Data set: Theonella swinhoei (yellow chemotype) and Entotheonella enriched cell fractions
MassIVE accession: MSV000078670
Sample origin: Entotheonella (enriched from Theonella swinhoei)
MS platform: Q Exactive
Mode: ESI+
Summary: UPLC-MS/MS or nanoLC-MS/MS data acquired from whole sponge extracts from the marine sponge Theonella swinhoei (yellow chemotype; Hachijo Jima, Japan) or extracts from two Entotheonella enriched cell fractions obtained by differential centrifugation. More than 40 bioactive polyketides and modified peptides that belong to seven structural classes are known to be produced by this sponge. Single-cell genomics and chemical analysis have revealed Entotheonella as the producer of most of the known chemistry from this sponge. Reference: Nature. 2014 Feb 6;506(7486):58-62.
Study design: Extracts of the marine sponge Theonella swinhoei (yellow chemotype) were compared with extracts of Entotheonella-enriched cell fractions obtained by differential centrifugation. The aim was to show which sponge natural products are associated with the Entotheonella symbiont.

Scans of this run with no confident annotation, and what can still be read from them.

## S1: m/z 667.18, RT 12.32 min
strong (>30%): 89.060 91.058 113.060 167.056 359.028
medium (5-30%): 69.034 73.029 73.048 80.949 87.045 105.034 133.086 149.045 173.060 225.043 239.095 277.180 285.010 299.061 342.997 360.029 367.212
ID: Low-mass fragments fit 113.060 C6H9O2+, 89.060 C4H9O2+, 87.045 C4H7O2+, 73.029 C3H5O2+, 69.034 C4H5O+.

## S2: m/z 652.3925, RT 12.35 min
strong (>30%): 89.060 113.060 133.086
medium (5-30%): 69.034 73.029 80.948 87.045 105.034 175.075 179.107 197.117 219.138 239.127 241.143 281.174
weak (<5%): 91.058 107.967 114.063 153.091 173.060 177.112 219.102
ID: Low-mass fragments fit 113.060 C6H9O2+, 89.060 C4H9O2+, 87.045 C4H7O2+, 73.029 C3H5O2+, 69.034 C4H5O+.

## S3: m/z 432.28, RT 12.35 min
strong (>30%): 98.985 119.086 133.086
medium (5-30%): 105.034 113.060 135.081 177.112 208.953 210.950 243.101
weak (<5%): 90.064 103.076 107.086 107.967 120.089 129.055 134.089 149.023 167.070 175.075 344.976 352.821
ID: Low-mass fragments fit 119.086 C9H11+, 113.060 C6H9O2+.

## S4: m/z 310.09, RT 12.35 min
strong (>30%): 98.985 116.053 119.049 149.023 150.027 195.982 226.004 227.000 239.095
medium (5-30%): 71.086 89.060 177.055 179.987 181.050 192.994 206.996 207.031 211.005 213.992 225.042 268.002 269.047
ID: Low-mass fragments fit 89.060 C4H9O2+, 71.086 C5H11+.

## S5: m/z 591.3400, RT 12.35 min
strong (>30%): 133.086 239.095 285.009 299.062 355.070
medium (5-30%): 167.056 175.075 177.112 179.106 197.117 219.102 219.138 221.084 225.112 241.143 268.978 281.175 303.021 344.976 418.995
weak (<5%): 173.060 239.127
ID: Reads as siloxane background ion.

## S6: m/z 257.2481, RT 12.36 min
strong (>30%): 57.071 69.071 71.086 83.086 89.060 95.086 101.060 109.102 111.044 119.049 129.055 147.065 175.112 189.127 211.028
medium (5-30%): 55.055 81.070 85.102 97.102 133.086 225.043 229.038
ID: Low-mass fragments fit 101.060 C5H9O2+, 97.102 C7H13+, 89.060 C4H9O2+, 85.102 C6H13+, 83.086 C6H11+, 71.086 C5H11+, 69.071 C5H9+, 57.071 C4H9+.

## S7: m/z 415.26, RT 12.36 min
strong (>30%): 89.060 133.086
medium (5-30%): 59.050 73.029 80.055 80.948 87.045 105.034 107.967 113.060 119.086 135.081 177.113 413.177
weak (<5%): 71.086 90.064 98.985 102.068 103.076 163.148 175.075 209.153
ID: Low-mass fragments fit 135.081 C9H11O+, 119.086 C9H11+, 113.060 C6H9O2+, 89.060 C4H9O2+, 87.045 C4H7O2+, 73.029 C3H5O2+, 59.050 C3H7O+.

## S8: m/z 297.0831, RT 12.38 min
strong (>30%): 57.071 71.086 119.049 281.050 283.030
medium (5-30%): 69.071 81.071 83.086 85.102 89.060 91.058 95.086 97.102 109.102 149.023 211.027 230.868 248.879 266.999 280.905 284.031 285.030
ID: Low-mass fragments fit 95.086 C7H11+, 89.060 C4H9O2+, 85.102 C6H13+, 83.086 C6H11+, 81.071 C6H9+, 71.086 C5H11+, 69.071 C5H9+.

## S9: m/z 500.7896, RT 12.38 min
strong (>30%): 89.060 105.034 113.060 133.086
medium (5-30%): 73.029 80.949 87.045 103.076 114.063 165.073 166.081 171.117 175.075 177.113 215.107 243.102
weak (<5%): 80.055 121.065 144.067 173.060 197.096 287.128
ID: Low-mass fragments fit 113.060 C6H9O2+, 103.076 C5H11O2+, 89.060 C4H9O2+, 87.045 C4H7O2+, 73.029 C3H5O2+.

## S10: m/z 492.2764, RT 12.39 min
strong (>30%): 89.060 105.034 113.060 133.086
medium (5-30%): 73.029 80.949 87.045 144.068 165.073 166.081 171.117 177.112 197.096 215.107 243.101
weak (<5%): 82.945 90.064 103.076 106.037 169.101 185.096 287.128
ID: Low-mass fragments fit 113.060 C6H9O2+, 89.060 C4H9O2+, 87.045 C4H7O2+, 73.029 C3H5O2+.

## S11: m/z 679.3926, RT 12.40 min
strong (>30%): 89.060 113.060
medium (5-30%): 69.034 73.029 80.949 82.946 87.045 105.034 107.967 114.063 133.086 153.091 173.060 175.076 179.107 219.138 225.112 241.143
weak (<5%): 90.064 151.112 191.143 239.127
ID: Low-mass fragments fit 113.060 C6H9O2+, 89.060 C4H9O2+, 87.045 C4H7O2+, 73.029 C3H5O2+, 69.034 C4H5O+.

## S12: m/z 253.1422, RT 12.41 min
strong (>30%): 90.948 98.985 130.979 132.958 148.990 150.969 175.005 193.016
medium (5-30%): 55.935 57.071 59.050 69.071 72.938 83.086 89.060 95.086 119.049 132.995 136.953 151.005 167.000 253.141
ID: Low-mass fragments fit 95.086 C7H11+, 89.060 C4H9O2+, 83.086 C6H11+, 69.071 C5H9+, 59.050 C3H7O+.

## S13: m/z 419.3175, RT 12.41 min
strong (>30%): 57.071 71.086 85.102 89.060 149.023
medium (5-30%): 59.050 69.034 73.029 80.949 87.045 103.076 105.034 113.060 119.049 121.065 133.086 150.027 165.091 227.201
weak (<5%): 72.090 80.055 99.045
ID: Low-mass fragments fit 121.065 C8H9O+, 113.060 C6H9O2+, 103.076 C5H11O2+, 89.060 C4H9O2+, 87.045 C4H7O2+, 85.102 C6H13+, 73.029 C3H5O2+, 71.086 C5H11+, 69.034 C4H5O+, 59.050 C3H7O+. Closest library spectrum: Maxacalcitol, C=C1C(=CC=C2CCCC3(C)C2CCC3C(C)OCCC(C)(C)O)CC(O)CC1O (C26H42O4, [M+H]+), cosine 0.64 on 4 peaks; too weak to name it.

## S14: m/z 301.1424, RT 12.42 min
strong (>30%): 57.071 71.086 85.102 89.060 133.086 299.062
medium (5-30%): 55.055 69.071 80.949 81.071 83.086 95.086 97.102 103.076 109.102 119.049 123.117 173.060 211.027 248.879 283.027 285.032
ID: Low-mass fragments fit 123.117 C9H15+, 109.102 C8H13+, 103.076 C5H11O2+, 97.102 C7H13+, 95.086 C7H11+, 89.060 C4H9O2+, 85.102 C6H13+, 83.086 C6H11+, 81.071 C6H9+, 71.086 C5H11+, 69.071 C5H9+.

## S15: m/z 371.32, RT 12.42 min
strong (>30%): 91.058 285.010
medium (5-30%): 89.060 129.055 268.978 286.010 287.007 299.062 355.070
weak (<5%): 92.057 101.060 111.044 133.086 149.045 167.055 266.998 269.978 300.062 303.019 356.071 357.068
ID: Reads as siloxane background ion.
